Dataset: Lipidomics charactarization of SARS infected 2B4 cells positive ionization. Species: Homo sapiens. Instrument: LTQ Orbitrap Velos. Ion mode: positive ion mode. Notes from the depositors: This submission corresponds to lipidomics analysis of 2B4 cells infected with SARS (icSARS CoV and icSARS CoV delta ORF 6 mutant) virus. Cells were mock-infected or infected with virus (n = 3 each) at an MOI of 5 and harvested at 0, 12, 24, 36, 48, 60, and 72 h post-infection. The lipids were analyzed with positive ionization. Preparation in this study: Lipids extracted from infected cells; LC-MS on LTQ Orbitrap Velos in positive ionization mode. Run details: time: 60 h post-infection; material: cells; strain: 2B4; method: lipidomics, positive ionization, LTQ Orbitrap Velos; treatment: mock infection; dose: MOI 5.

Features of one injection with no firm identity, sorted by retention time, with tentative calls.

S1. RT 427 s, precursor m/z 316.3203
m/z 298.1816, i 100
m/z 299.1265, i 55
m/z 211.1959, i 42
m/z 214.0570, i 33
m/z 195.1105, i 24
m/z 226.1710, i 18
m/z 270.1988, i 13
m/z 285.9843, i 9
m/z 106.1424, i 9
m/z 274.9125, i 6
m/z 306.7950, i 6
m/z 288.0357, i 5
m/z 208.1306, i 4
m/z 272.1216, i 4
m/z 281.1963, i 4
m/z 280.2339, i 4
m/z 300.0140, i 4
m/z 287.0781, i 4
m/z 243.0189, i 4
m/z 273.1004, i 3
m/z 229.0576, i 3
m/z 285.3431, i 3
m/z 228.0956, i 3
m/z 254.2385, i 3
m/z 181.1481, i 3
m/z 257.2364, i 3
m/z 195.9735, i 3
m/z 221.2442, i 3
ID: Best ion formula, uncertain: C19H42NO2+. A better scan would help confirm this. Much of the strong signal is not assigned to this ion.

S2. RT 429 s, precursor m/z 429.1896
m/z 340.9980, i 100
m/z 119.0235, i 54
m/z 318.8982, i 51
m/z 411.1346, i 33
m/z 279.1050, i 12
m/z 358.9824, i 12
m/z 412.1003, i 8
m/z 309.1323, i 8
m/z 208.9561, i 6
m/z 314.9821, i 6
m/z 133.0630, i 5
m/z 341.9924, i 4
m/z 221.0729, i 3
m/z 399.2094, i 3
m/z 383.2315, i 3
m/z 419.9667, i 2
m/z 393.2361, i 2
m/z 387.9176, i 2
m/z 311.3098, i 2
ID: Likely metal adduct ion. A better scan would help confirm this.

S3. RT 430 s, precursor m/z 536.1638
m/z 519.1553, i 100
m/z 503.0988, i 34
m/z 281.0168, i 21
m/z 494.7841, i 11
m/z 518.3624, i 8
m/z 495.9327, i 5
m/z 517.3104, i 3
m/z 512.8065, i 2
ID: Likely siloxane background ion. A better scan would help confirm this.
